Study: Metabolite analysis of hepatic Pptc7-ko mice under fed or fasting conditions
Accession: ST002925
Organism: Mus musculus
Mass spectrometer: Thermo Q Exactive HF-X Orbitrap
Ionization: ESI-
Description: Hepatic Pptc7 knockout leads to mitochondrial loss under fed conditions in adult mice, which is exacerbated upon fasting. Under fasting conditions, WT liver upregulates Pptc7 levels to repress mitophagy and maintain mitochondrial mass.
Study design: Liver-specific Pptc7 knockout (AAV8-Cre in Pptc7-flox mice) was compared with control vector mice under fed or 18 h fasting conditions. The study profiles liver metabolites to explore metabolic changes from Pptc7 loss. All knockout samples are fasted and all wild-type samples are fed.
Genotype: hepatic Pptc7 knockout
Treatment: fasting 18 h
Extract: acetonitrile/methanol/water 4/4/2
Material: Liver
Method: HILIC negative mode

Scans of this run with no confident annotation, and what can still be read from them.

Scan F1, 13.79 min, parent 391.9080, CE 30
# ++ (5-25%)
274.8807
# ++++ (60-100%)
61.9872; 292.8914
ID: Reads as inorganic or metal-containing ion.

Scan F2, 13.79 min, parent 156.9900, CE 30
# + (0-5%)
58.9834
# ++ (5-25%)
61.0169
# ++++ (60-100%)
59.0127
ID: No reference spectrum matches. No confident formula. Precursor loses H3PO4 to 59.0127. The spectrum may be mixed.

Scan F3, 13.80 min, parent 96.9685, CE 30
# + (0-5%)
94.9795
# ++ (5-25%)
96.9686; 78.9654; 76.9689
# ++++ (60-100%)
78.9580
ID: Reads as inorganic or metal-containing ion.

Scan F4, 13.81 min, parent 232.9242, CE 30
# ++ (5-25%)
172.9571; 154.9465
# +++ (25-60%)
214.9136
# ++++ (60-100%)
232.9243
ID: Reads as inorganic or metal-containing ion.

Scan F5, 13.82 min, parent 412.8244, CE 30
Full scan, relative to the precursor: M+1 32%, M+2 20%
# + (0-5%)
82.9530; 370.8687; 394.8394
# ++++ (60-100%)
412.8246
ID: Reads as inorganic or metal-containing ion. This scan alone may not settle the call.

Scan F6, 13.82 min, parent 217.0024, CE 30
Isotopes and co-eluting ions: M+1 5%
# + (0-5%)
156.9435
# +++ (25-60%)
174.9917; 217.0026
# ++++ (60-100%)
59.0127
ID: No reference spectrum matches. No confident formula. Precursor loses C2H2O to 174.9917.

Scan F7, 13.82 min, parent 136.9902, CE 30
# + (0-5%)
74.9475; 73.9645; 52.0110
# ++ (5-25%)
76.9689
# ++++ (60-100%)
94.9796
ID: Reads as inorganic or metal-containing ion. This scan alone may not settle the call.

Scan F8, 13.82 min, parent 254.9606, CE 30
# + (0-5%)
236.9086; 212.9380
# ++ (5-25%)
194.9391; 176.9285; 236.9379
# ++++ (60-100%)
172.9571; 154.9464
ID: Reads as inorganic or metal-containing ion. The spectrum may be mixed.
